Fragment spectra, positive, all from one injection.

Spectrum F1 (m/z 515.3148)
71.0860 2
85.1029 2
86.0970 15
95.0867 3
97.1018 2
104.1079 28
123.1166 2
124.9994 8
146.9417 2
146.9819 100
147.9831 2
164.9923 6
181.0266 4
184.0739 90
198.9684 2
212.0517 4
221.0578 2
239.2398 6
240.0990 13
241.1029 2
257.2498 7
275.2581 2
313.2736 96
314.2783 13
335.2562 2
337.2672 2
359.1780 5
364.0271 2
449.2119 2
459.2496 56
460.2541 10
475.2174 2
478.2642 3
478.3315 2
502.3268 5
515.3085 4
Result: Mass differences fit C4H8 to 459.2496. Low-mass fragments fit 104.1079 C5H14NO+, 86.0970 C5H12N+. Commonly read as 104.1079 (choline), though other structures fit. RT = 416 s

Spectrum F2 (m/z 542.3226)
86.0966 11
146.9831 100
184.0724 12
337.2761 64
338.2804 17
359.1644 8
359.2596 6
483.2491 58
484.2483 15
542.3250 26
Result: Composition C26H50NNaO7P+; not identified further. (p = 1.00). RT = 407 s.
Fragment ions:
  542.3250 = C26H50NNaO7P+ (precursor)
  483.2491 = C23H41NaO7P+ (loss of C3H9N)
  359.2596 = C23H35O3+ (loss of C3H15NNaO4P)
  86.0966 = C5H12N+

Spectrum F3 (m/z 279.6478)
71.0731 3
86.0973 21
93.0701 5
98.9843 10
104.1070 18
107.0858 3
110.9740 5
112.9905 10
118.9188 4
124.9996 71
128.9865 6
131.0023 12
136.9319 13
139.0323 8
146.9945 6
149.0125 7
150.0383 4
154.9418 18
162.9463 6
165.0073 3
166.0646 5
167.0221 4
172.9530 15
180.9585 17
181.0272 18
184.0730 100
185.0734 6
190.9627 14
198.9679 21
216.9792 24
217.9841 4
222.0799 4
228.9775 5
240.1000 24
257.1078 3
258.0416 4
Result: Likely inorganic or metal-containing ion. This scan alone may not settle the call. (p = 0.68). RT = 405 s

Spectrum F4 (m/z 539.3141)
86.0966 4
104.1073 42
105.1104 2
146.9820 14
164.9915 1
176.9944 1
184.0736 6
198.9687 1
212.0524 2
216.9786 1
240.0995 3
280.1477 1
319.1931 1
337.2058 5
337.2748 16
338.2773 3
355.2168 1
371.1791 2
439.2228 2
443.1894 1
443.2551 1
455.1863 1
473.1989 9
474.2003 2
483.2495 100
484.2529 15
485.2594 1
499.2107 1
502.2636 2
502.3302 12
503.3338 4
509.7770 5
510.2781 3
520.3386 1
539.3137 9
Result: Ion formula probably C27H49NaO7P+. Another ion of the same compound would help confirm this. (p = 0.52). RT = 411 s.
Fragment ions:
  539.3137 = C27H49NaO7P+ (precursor)
  483.2495 = C23H41NaO7P+ (loss of C4H8)
  337.2748 = C21H37O3+
  146.9820 = C2H5NaO4P+

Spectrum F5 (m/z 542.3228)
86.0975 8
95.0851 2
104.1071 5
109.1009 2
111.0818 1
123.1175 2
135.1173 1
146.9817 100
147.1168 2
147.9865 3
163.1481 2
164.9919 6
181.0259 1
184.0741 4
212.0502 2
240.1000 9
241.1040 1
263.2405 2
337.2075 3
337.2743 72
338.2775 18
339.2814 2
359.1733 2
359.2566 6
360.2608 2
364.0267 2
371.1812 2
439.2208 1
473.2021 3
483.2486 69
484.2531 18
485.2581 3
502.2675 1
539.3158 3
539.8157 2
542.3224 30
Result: Likely formula C26H50NO7P ([M+Na]+, ion C26H50NNaO7P+). (p = 1.00). RT = 405 s.
Fragment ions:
  483.2486 = C23H41NaO7P+ (loss of C3H9N)
  337.2743 = C21H37O3+
  164.9919 = C2H7NaO5P+
  146.9817 = C2H5NaO4P+
  104.1071 = C5H14NO+

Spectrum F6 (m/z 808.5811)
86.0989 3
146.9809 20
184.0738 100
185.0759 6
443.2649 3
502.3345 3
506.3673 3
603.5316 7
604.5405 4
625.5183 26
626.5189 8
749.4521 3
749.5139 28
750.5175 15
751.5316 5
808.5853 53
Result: Tentatively the lipid PC 38:5 (C46H82NO8P, [M+H]+). This scan alone may not settle the call. (p = 0.51). RT = 489 s.
Fragment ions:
  808.5853 = C46H83NO8P+ (precursor)
  750.5175 = C43H75O8P+•
  749.5139 = C43H74O8P+ (loss of C3H9N)
  603.5316 = C39H71O4+

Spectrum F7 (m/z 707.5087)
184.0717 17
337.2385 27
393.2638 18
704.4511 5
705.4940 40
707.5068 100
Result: Candidate ion formulas, none certain: C39H72NaO9+ (90% of fragment height). RT = 501 s

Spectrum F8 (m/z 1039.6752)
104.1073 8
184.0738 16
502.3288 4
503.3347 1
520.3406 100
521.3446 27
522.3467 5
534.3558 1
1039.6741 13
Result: Ion formula probably C52H101N2O14P2+. Some main peaks are unassigned, so the spectrum may be mixed. RT = 413 s

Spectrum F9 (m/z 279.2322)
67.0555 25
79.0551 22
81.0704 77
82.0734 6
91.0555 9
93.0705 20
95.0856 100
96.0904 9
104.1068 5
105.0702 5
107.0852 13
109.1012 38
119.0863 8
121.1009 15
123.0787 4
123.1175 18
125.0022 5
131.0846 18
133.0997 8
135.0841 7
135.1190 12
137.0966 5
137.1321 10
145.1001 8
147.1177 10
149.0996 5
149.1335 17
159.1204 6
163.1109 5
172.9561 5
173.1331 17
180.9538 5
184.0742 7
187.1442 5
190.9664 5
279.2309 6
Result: Likely the lipid FA 18:3 (C18H30O2, [M+H]+). (p = 0.81). RT = 426 s.
Fragment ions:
  279.2309 = C18H31O2+ (precursor)
  163.1109 = C11H15O+ (loss of C7H16O)
  149.1335 = C11H17+ (loss of C7H14O2)
  147.1177 = C11H15+ (loss of C7H16O2)
  137.1321 = C10H17+ (loss of C8H14O2)
  137.0966 = C9H13O+ (loss of C9H18O)
  123.1175 = C9H15+ (loss of C9H16O2)
  121.1009 = C9H13+ (loss of C9H18O2)
  119.0863 = C9H11+ (loss of C9H20O2)
  109.1012 = C8H13+ (loss of C10H18O2)
  107.0852 = C8H11+ (loss of C10H20O2)
  105.0702 = C8H9+ (loss of C10H22O2)
  95.0856 = C7H11+ (loss of C11H20O2)
  93.0705 = C7H9+ (loss of C11H22O2)
  81.0704 = C6H9+ (loss of C12H22O2)
  79.0551 = C6H7+

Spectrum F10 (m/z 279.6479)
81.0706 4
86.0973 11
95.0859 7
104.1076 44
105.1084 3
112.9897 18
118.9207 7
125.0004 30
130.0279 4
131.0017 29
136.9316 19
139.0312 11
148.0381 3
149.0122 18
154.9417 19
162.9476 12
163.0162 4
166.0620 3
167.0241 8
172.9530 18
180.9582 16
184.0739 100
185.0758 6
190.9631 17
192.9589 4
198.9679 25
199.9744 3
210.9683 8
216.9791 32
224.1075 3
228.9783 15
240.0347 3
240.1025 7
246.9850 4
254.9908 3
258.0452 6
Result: Likely inorganic or metal-containing ion. This scan alone may not settle the call. (p = 0.63). RT = 412 s

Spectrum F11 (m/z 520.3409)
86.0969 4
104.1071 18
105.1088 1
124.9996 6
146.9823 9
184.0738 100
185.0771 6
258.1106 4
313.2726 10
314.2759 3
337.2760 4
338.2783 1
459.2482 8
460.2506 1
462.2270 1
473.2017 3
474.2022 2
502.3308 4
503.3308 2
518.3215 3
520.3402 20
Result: Tentatively the lipid LPC 18:2 (C26H50NO7P, [M+H]+). (p = 0.54). RT = 418 s.
Fragment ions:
  520.3402 = C26H51NO7P+ (precursor)
  502.3308 = C26H49NO6P+ (loss of H2O)
  313.2726 = C19H37O3+
  124.9996 = C2H6O4P+
  104.1071 = C5H14NO+

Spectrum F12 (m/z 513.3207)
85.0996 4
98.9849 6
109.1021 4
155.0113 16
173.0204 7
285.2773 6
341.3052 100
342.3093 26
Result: Likely the lipid LPG 18:0 (C24H49O9P, [M+H]+). (p = 0.73). RT = 476 s.
Fragment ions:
  341.3052 = C21H41O3+ (loss of C3H9O6P)
  285.2773 = C18H37O2+
  173.0204 = C3H10O6P+
  155.0113 = C3H8O5P+
  98.9849 = H4O4P+

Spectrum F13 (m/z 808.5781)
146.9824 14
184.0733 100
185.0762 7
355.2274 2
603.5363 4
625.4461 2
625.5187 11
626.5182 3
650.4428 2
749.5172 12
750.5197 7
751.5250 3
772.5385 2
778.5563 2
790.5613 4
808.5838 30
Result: Likely the lipid PC 38:6 (C46H80NO8P, [M+H]+). The selected precursor is its M+2 isotope peak. (p = 0.78). RT = 488 s

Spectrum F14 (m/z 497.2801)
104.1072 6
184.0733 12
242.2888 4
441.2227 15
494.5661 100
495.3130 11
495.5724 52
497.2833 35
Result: Composition C28H43NaO4P+; not identified further. Another ion of the same compound would help confirm this. Some main peaks are unassigned, so the spectrum may be mixed. RT = 503 s

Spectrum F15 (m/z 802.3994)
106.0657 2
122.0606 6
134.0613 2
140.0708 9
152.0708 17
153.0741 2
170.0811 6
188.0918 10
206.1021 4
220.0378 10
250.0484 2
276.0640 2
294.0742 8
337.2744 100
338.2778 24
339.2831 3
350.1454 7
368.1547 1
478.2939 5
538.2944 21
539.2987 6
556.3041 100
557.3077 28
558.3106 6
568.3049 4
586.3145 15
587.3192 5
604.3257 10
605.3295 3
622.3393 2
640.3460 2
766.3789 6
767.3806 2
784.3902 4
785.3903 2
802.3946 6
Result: Low-mass fragments fit 152.0708 C8H10NO2+, 140.0708 C7H10NO2+, 122.0606 C7H8NO+. RT = 391 s

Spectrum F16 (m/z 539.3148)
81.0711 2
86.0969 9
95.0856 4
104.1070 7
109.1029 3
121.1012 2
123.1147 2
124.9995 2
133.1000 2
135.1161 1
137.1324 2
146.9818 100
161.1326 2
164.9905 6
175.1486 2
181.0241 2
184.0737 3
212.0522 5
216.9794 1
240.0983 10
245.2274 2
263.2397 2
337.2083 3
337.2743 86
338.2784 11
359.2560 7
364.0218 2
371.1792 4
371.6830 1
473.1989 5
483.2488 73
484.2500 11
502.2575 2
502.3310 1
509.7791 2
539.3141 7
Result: Low-mass fragments fit 104.1070 C5H14NO+, 86.0969 C5H12N+. RT = 405 s

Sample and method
Source given for the study: food metagenome
MS platform: maXis
Study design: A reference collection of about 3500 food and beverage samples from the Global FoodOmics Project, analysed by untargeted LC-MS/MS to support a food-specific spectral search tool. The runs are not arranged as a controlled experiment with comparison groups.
Extract: ethanol
Method: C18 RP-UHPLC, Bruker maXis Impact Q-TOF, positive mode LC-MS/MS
Material: food and beverage
Study: Global Foodomics dataset 3500
Tags: food
Repository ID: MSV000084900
